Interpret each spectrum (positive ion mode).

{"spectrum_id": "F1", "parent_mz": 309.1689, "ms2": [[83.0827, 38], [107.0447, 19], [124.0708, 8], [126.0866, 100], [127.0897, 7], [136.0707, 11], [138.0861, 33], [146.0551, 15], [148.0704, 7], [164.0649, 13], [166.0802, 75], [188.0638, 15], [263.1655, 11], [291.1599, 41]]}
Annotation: Tentative composition C15H26NaO5+. This scan alone may not settle the call. Eluted at 3.4 min.

{"spectrum_id": "F2", "parent_mz": 187.1442, "ms2": [[69.0713, 8, "C5H9+ (C4H10N2O2 lost)"], [86.0963, 100, "C5H12N+ (C4H7NO2 lost)"], [91.0553, 9, "C7H7+ (C2H12N2O2 lost)"], [98.0600, 7, "C5H8NO+ (C4H11NO lost)"], [115.0541, 17], [117.0584, 7], [118.0652, 40], [126.0915, 8, "C7H12NO+ (C2H7NO lost)"], [128.1067, 45, "C7H14NO+ (C2H5NO lost)"], [142.0655, 11], [143.0725, 32], [144.0804, 15], [145.1339, 28, "C7H17N2O+ (C2H2O lost)"], [146.0600, 16]]}
Annotation: [M+H]+ of C9H18N2O2; best candidate, uncertain: N-(5-acetamidopentyl)acetamide, CC(=O)NCCCCCNC(C)=O. Class: Carboxylic acids and derivatives. Eluted at 0.7 min.
Ranked candidates for C9H18N2O2 [M+H]+: 0.64 N-(5-acetamidopentyl)acetamide, CC(=O)NCCCCCNC(C)=O | 0.36 not listed

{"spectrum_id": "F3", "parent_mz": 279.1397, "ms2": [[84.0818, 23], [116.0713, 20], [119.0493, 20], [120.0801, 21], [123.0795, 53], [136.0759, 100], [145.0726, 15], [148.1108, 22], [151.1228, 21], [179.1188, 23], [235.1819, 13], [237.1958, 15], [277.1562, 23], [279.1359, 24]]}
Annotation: By mass alone: 116.0713 C5H10NO2+, 84.0818 C5H10N+. Commonly read as 84.0818 (lysine or pipecolate immonium), though other structures fit. Ranked ion formulas (unconfirmed): C11H23N2O4S+, score 0.43. Eluted at 0.6 min.

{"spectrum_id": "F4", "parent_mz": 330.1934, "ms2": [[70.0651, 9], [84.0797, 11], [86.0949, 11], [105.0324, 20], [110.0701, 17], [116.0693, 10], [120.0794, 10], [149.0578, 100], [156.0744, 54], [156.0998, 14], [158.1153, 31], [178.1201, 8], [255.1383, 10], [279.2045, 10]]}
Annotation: By mass alone: 116.0693 C5H10NO2+, 86.0949 C5H12N+, 84.0797 C5H10N+, 70.0651 C4H8N+. Eluted at 2.3 min.

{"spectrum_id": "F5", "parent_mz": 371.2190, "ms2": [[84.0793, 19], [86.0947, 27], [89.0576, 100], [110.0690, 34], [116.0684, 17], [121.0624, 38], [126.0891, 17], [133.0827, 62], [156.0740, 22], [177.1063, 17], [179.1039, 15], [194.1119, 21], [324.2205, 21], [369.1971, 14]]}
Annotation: By mass alone: 86.0947 C5H12N+, 84.0793 C5H10N+. Commonly read as 86.0947 (leucine or isoleucine immonium), 84.0793 (lysine or pipecolate immonium), though other structures fit. Eluted at 2.8 min.

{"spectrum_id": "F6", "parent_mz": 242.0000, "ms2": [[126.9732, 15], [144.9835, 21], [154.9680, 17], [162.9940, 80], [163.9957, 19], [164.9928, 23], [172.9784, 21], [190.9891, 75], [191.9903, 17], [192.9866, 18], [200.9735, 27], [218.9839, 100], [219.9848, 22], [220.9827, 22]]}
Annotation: Reads as inorganic or metal-containing ion. Eluted at 0.2 min.

{"spectrum_id": "F7", "parent_mz": 239.1481, "ms2": [[84.0807, 38, "C5H10N+ (C6H9N3O2 lost)"], [105.0346, 20, "C7H5O+ (C4H14N4O lost)"], [120.0802, 22, "C8H10N+ (C3H9N3O2 lost)"], [123.0919, 20, "C7H11N2+ (C4H8N2O2 lost)"], [134.0957, 38, "C9H12N+ (C2H7N3O2 lost)"], [137.0235, 15], [137.1075, 19, "C8H13N2+ (C3H6N2O2 lost)"], [147.0921, 15, "C9H11N2+ (C2H8N2O2 lost)"], [151.0870, 38, "C8H11N2O+ (C3H8N2O lost)"], [151.1230, 42, "C9H15N2+ (C2H4N2O2 lost)"], [179.1174, 100, "C10H15N2O+ (CH4N2O lost)"], [180.1216, 20], [195.1494, 53], [237.1599, 76]]}
Annotation: Tentative composition C11H19N4O2+. This spectrum alone may not be enough to confirm it. Eluted at 1.1 min.

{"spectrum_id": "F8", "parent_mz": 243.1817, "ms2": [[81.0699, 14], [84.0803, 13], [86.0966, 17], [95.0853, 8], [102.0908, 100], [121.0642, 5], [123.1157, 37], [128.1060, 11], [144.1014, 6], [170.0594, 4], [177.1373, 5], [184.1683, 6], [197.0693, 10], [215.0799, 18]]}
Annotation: By mass alone: 86.0966 C5H12N+, 84.0803 C5H10N+. Commonly read as 86.0966 (leucine or isoleucine immonium), though other structures fit. Ranked ion formulas (unconfirmed): C11H23N4O2+, score 0.21. Eluted at 1.6 min.

{"spectrum_id": "F9", "parent_mz": 177.1381, "ms2": [[81.0704, 2, "C6H9+ (C5H8N2 lost)"], [95.0871, 2, "C7H11+ (C4H6N2 lost)"], [97.0648, 9], [108.0697, 3], [121.0761, 2, "C7H9N2+ (C4H8 lost)"], [123.0922, 2, "C7H11N2+ (C4H6 lost)"], [129.0506, 2], [132.0821, 2, "C9H10N+ (C2H7N lost)"], [135.0916, 21, "C8H11N2+ (C3H6 lost)"], [136.0986, 6], [149.1069, 11, "C9H13N2+ (C2H4 lost)"], [161.1063, 3, "C10H13N2+ (CH4 lost)"], [162.1138, 4], [177.1384, 100, "C11H17N2+ (precursor)"]]}
Annotation: Likely formula C11H16N2 ([M+H]+, ion C11H17N2+). Eluted at 1.2 min.

{"spectrum_id": "F10", "parent_mz": 211.0953, "ms2": [[77.0396, 13, "C6H5+ (C5H10O4 lost)"], [95.0601, 15], [105.0326, 100, "C7H5O+ (C4H10O3 lost)"], [111.0903, 9], [139.0868, 11], [149.0590, 45, "C9H9O2+ (C2H6O2 lost)"], [149.1055, 28], [165.1028, 9], [165.1376, 13], [167.1154, 7], [168.0789, 13], [191.1191, 8], [193.1301, 20], [209.1269, 8]]}
Annotation: Likely formula C11H14O4 ([M+H]+, ion C11H15O4+). This scan alone may not settle the call. Eluted at 2.0 min.
Ranked candidates for C11H14O4 [M+H]+: 0.23 2-(2-Hydroxyethoxy)ethyl benzoate, O=C(OCCOCCO)c1ccccc1 | 0.03 2-(methoxymethoxy)ethyl benzoate, COCOCCOC(=O)c1ccccc1 | 0.03 2-(1-hydroxyethoxy)ethyl benzoate, CC(O)OCCOC(=O)c1ccccc1 | 0.71 not listed

{"spectrum_id": "F11", "parent_mz": 302.1962, "ms2": [[81.0696, 10, "C6H9+"], [84.0812, 15, "C5H10N+"], [86.0961, 31, "C5H12N+"], [102.0913, 100, "C5H12NO+"], [121.0667, 9, "C8H9O+ (C7H19NO4 lost)"], [123.1172, 40, "C9H15+ (C6H13NO5 lost)"], [128.1065, 16, "C7H14NO+ (C8H14O4 lost)"], [132.0657, 10, "C5H10NO3+ (C10H18O2 lost)"], [143.1186, 15], [159.1104, 10], [175.1210, 9], [245.1279, 10], [257.1667, 9], [302.1933, 29, "C15H28NO5+ (precursor)"]]}
Annotation: Likely formula C15H27NO5 ([M+H]+, ion C15H28NO5+). This scan alone may not settle the call. Eluted at 0.8 min.
Ranked candidates for C15H27NO5 [M+H]+: 0.10 CC1(C)CC(OC(=O)CCC(=O)O)CC(C)(C)N1CCO | 0.04 CCON1C(C)(C)CC(OC(=O)CCC(=O)O)CC1(C)C | 0.86 not listed

{"spectrum_id": "F12", "parent_mz": 229.1541, "ms2": [[70.0655, 38, "C4H8N+ (C7H13NO3 lost)"], [72.0806, 15, "C4H10N+ (C7H11NO3 lost)"], [84.0796, 9, "C5H10N+ (C6H11NO3 lost)"], [86.0965, 57, "C5H12N+ (C6H9NO3 lost)"], [105.0333, 28, "C7H5O+ (C4H16N2O2 lost)"], [114.0910, 20, "C6H12NO+ (C5H9NO2 lost)"], [116.0705, 100, "C5H10NO2+ (C6H11NO lost)"], [117.0722, 5], [149.0600, 16], [150.0643, 7], [166.1217, 26, "C10H16NO+ (CH5NO2 lost)"], [184.1329, 61, "C10H18NO2+ (CH3NO lost)"], [185.1367, 8], [196.1068, 6]]}
Annotation: Likely formula C11H20N2O3 ([M+H]+, ion C11H21N2O3+). Eluted at 1.0 min.
Ranked candidates for C11H20N2O3 [M+H]+: 0.21 Leucylproline, CC(C)CC(N)C(=O)N1CCCC1C(=O)O | 0.79 not listed

{"spectrum_id": "F13", "parent_mz": 248.1139, "ms2": [[130.0653, 4, "C9H8N+ (C2H6N4O2 lost)"], [137.1075, 4, "C8H13N2+ (C3HN3O2 lost)"], [189.1013, 8], [191.1178, 4], [202.0721, 44, "C9H8N5O+ (C2H6O lost)"], [203.0778, 13], [214.0726, 13, "C10H8N5O+ (CH6O lost)"], [215.0797, 60], [216.0853, 12], [217.0950, 48], [218.1014, 16], [230.1038, 80, "C11H12N5O+ (H2O lost)"], [231.1069, 9], [248.1143, 100, "C11H14N5O2+ (precursor)"]]}
Annotation: Likely formula C11H13N5O2 ([M+H]+, ion C11H14N5O2+). This scan alone may not settle the call. Eluted at 0.9 min.
Ranked candidates for C11H13N5O2 [M+H]+: 0.11 CC(CO)c1cn2c3nc[nH]c3c(=O)n(C)c2n1 (in silico) | 0.89 not listed

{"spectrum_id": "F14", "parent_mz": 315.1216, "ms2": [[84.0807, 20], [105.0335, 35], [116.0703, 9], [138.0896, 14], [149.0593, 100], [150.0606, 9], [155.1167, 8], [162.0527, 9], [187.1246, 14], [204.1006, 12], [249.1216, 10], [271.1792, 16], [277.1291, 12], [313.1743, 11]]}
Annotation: By mass alone: 116.0703 C5H10NO2+, 84.0807 C5H10N+. Commonly read as 84.0807 (lysine or pipecolate immonium), though other structures fit. Eluted at 1.3 min.

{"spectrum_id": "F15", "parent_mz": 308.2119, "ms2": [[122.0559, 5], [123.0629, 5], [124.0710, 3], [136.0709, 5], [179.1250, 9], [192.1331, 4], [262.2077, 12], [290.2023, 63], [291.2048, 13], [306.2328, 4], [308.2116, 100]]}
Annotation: Precursor loses H2O to 290.2023, CH2O2 to 262.2077. Ranked ion formulas (unconfirmed): C13H31N3O3P+, score 0.23. Eluted at 4.2 min.

{"spectrum_id": "F16", "parent_mz": 367.1498, "ms2": [[110.0711, 11], [120.0815, 9, "C8H10N+"], [130.0646, 11, "C9H8N+"], [136.0744, 10, "C8H10NO+"], [144.0796, 11, "C10H10N+"], [146.0590, 49, "C9H8NO+"], [150.0551, 12, "C8H8NO2+"], [156.0802, 19, "C11H10N+"], [170.0586, 10, "C11H8NO+ (C6H15NO6 lost)"], [188.0704, 100, "C11H10NO2+ (C6H13NO5 lost)"], [189.0733, 15], [205.0966, 14, "C11H13N2O2+ (C6H10O5 lost)"], [229.0968, 15, "C13H13N2O2+ (C4H10O5 lost)"], [365.2159, 11]]}
Annotation: Likely formula C17H22N2O7 ([M+H]+, ion C17H23N2O7+). Eluted at 0.9 min.

{"spectrum_id": "F17", "parent_mz": 255.1339, "ms2": [[84.0813, 30, "C5H10N+ (C7H9NO4 lost)"], [120.0807, 17, "C8H10N+ (C4H9NO4 lost)"], [128.1072, 18, "C7H14NO+ (C5H5NO3 lost)"], [133.0874, 12, "C6H13O3+ (C6H6N2O lost)"], [134.0950, 8, "C9H12N+ (C3H7NO4 lost)"], [146.0957, 10, "C10H12N+ (C2H7NO4 lost)"], [148.1120, 100, "C10H14N+ (C2H5NO4 lost)"], [149.1131, 12], [151.0400, 8, "C8H7O3+ (C4H12N2O lost)"], [158.0962, 10, "C11H12N+ (CH7NO4 lost)"], [163.1224, 15, "C10H15N2+ (C2H4O4 lost)"], [164.1083, 12, "C10H14NO+ (C2H5NO3 lost)"], [175.1226, 29, "C11H15N2+ (CH4O4 lost)"], [237.1603, 14]]}
Annotation: Likely formula C12H18N2O4 ([M+H]+, ion C12H19N2O4+). Eluted at 0.7 min.
Ranked candidates for C12H18N2O4 [M+H]+: 0.30 pyrraline, NC(CCCCn1c(C=O)ccc1CO)C(=O)O | 0.70 not listed

{"spectrum_id": "F18", "parent_mz": 200.1060, "ms2": [[84.0802, 10, "C5H10N+ (C8H4O lost)"], [93.0577, 21], [106.0643, 7, "C7H8N+ (C6H6O lost)"], [107.0485, 100, "C7H7O+ (C6H7N lost)"], [109.0649, 8, "C7H9O+ (C6H5N lost)"], [111.0910, 7], [125.0609, 9], [126.0907, 7], [138.1024, 6], [144.0803, 8, "C10H10N+ (C3H4O lost)"], [153.1398, 7], [156.0788, 24], [172.0755, 35, "C11H10NO+ (C2H4 lost)"], [200.1071, 58, "C13H14NO+ (precursor)"]]}
Annotation: Likely formula C13H13NO ([M+H]+, ion C13H14NO+). This scan alone may not settle the call. Eluted at 1.0 min.
Ranked candidates for C13H13NO [M+H]+: 0.11 4-(2-pyridin-2-ylethyl)phenol, Oc1ccc(CCc2ccccn2)cc1 | 0.89 not listed

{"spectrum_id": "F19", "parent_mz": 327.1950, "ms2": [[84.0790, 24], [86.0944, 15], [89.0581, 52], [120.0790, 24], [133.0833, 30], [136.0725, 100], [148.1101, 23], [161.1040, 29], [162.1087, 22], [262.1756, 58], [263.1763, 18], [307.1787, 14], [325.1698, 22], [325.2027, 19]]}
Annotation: By mass alone: 89.0581 C4H9O2+. Commonly read as 89.0581 (polyethylene glycol unit), though other structures fit. Eluted at 2.6 min.

{"spectrum_id": "F20", "parent_mz": 295.1629, "ms2": [[84.0792, 8, "C5H10N+"], [91.0524, 8], [109.0744, 16, "C6H9N2+ (C9H14O4 lost)"], [119.0471, 10, "C3H7N2O3+ (C12H16O lost)"], [136.0745, 100, "C8H10NO+ (C7H13NO3 lost)"], [137.0762, 9], [151.0851, 21, "C8H11N2O+ (C7H12O3 lost)"], [163.1213, 10], [164.1409, 10], [165.1006, 8], [179.1170, 7, "C10H15N2O+ (C5H8O3 lost)"], [293.1524, 8], [293.1895, 8], [295.1636, 12, "C15H23N2O4+ (precursor)"]]}
Annotation: Tentatively H-Tyr-Leu-OH, CC(C)CC(NC(=O)C(N)Cc1ccc(O)cc1)C(=O)O or a related isomer (C15H22N2O4, [M+H]+). This scan alone may not settle the call. Eluted at 2.1 min.
Ranked candidates for C15H22N2O4 [M+H]+: 0.26 H-Tyr-Leu-OH, CC(C)CC(NC(=O)C(N)Cc1ccc(O)cc1)C(=O)O | 0.06 H-Tyr-Ile-OH, CCC(C)C(NC(=O)C(N)Cc1ccc(O)cc1)C(=O)O | 0.68 not listed

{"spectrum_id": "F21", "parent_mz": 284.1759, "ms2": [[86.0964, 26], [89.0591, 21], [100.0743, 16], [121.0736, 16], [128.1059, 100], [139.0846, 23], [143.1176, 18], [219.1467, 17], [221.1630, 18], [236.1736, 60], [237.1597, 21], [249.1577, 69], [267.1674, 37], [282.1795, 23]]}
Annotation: Precursor loses CH4S to 236.1736. By mass alone: 89.0591 C4H9O2+, 86.0964 C5H12N+. Commonly read as 89.0591 (polyethylene glycol unit), 86.0964 (leucine or isoleucine immonium), though other structures fit. Eluted at 2.1 min.

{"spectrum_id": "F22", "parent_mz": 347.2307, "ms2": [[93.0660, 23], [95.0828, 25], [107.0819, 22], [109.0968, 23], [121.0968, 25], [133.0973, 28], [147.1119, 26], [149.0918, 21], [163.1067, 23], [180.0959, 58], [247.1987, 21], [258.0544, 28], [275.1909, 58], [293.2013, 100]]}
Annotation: Precursor loses 3 H2O to 293.2013. By mass alone: 163.1067 C6H15N2O3+. Eluted at 4.5 min.

{"spectrum_id": "F23", "parent_mz": 319.1485, "ms2": [[132.0429, 6], [150.0528, 6], [151.0593, 5], [230.0893, 5], [231.0747, 27, "C12H11N2O3+ (C2H8N4 lost)"], [233.1361, 7], [257.1015, 4, "C13H13N4O2+ (CH6N2O lost)"], [259.1167, 28, "C13H15N4O2+ (CH4N2O lost)"], [277.1270, 100, "C13H17N4O3+ (CH2N2 lost)"], [278.1304, 13], [284.1115, 11, "C14H14N5O2+ (H2O + NH3 lost)"], [302.1227, 33, "C14H16N5O3+ (NH3 lost)"], [303.1229, 5, "C13H15N6O3+ (CH4 lost)"], [319.1496, 10, "C14H19N6O3+ (precursor)"]]}
Annotation: Tentative composition C14H19N6O3+. This scan alone may not settle the call. Eluted at 1.8 min.

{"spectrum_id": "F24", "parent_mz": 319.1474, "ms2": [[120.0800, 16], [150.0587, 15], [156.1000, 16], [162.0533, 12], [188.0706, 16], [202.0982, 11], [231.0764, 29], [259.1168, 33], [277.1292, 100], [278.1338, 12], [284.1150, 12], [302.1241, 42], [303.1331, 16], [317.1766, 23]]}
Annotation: Ranked ion formulas (unconfirmed): C13H23N2O7+, score 0.24. Eluted at 1.5 min.

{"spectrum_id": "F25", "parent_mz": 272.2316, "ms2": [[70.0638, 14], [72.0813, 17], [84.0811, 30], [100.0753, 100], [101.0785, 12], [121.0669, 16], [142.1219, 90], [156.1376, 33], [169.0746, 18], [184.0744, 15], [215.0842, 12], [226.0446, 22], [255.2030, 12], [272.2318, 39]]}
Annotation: Precursor loses NH3 to 255.2030. Ranked ion formulas (unconfirmed): C14H30N3O2+, score 0.54. If right, neutral C14H29N3O2, [M+H]+. Under C14H30N3O2+: peaks explained: 156.1376 C9H18NO+, 142.1219 C8H16NO+, 121.0669 C8H9O+, 100.0753 C5H10NO+, 84.0811 C5H10N+, 72.0813 C4H10N+, 70.0638 C4H8N+. Eluted at 1.4 min.

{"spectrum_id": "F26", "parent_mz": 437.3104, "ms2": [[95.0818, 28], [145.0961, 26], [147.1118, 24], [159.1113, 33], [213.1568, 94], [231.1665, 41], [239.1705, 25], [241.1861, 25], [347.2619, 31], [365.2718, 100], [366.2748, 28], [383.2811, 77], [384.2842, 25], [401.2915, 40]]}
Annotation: Precursor loses 2 H2O to 401.2915, 3 H2O to 383.2811. By mass alone: 147.1118 C6H15N2O2+, 145.0961 C6H13N2O2+. Eluted at 4.8 min.

{"spectrum_id": "F27", "parent_mz": 265.1519, "ms2": [[70.0661, 9, "C4H8N+ (C10H13NO3 lost)"], [103.0537, 8, "C8H7+ (C6H14N2O3 lost)"], [120.0799, 100, "C8H10N+ (C6H11NO3 lost)"], [138.1019, 9], [161.1084, 14, "C10H13N2+ (C4H8O3 lost)"], [163.1216, 9, "C10H15N2+ (C4H6O3 lost)"], [175.1207, 10], [177.1388, 8, "C11H17N2+ (C3H4O3 lost)"], [205.1320, 11, "C12H17N2O+ (C2H4O2 lost)"], [205.1688, 9], [221.1312, 13, "C12H17N2O2+ (C2H4O lost)"], [229.1327, 10, "C14H17N2O+ (2 H2O lost)"], [263.1750, 14], [265.1546, 49, "C14H21N2O3+ (precursor)"]]}
Annotation: Tentative composition C14H21N2O3+. This scan alone may not settle the call. Eluted at 1.3 min.

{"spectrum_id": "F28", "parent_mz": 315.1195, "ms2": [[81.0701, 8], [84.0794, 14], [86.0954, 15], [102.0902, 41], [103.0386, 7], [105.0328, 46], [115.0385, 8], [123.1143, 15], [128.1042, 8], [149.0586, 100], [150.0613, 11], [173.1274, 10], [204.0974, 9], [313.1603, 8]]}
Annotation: By mass alone: 103.0386 C4H7O3+, 86.0954 C5H12N+, 84.0794 C5H10N+. Commonly read as 86.0954 (leucine or isoleucine immonium), though other structures fit. Eluted at 2.0 min.

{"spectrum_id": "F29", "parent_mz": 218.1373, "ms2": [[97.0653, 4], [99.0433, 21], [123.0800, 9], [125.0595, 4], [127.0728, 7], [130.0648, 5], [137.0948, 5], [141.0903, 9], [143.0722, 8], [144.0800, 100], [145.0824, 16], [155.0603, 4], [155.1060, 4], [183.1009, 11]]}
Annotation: Ion formula C10H20NO4+; adduct and structure open. Eluted at 1.4 min.

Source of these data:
Source: Homo sapiens
MS platform: impact
Method: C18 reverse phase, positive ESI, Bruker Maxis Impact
Material: feces
Clinical group: healthy
Extract: methanol-water (1:1)
Dataset: SEED Grants - - Fecal
Tags: GNPS, SEED Grants, Metabolomics, Fecal
